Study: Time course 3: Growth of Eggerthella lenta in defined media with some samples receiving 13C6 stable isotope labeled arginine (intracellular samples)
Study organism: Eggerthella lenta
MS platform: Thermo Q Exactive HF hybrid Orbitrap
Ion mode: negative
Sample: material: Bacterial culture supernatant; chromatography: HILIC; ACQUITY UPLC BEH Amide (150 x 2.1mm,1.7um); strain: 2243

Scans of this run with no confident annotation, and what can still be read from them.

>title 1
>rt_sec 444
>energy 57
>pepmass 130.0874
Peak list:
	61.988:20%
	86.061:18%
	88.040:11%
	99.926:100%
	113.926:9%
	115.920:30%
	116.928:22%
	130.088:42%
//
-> Best ion formula, uncertain: C6H12NO2-. This scan alone may not settle the call. Some main peaks are unassigned, so the spectrum may be mixed. The spectrum may be mixed.

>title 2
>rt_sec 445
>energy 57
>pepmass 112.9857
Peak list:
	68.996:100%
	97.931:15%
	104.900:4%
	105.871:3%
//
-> Likely Trifluoroacetic acid, O=C(O)C(F)(F)F (C2HF3O2, [M-H]-). Likely class: Carboxylic acids and derivatives.
Chance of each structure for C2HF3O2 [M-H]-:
- Trifluoroacetic acid, O=C(O)C(F)(F)F, p=0.76
- something else, p=0.24
Peak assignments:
- 68.996: CF3-

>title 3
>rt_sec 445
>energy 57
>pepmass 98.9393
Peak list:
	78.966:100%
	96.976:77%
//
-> Reads as inorganic or metal-containing ion. This scan alone may not settle the call.

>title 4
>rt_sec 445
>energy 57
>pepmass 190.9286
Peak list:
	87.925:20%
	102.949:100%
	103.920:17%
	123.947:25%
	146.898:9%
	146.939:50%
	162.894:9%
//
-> Reads as inorganic or metal-containing ion.

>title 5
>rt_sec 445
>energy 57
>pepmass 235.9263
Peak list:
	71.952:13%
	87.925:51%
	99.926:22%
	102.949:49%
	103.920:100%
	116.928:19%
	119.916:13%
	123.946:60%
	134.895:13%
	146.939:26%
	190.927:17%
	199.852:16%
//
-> Reads as inorganic or metal-containing ion.

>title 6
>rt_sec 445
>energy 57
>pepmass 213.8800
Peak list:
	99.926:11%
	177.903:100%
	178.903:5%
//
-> Reads as inorganic or metal-containing ion.

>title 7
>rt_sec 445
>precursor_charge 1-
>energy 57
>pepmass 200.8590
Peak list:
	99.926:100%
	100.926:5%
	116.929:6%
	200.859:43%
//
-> Reads as inorganic or metal-containing ion.

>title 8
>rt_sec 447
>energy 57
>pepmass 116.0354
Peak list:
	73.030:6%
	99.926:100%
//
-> Composition C4H6NO3-; not identified further. Some main peaks are unassigned, so the spectrum may be mixed. The spectrum may be mixed.

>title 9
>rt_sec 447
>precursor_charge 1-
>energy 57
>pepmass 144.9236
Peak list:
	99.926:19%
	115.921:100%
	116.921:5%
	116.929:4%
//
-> Reads as inorganic or metal-containing ion.

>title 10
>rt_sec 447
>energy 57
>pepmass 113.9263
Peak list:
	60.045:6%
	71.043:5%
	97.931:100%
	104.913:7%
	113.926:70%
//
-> Reads as inorganic or metal-containing ion. This scan alone may not settle the call.

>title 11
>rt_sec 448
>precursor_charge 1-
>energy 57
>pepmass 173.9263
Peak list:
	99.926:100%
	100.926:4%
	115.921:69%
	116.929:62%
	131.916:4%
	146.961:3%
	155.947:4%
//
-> Reads as inorganic or metal-containing ion.

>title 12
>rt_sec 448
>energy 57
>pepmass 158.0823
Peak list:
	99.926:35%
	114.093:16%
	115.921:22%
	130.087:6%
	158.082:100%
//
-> Reads as inorganic or metal-containing ion.

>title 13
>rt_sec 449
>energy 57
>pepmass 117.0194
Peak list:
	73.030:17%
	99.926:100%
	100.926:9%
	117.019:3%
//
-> Composition C4H5O4-; not identified further. The spectrum may be mixed.

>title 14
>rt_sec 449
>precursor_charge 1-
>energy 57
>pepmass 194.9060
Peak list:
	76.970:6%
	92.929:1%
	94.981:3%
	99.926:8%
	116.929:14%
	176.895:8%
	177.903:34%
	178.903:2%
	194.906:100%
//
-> Reads as inorganic or metal-containing ion.

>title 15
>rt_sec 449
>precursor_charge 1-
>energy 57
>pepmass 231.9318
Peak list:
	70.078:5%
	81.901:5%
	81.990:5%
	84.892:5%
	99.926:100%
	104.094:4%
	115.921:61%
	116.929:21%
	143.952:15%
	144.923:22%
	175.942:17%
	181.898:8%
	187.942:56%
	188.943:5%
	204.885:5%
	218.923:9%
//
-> Reads as inorganic or metal-containing ion.
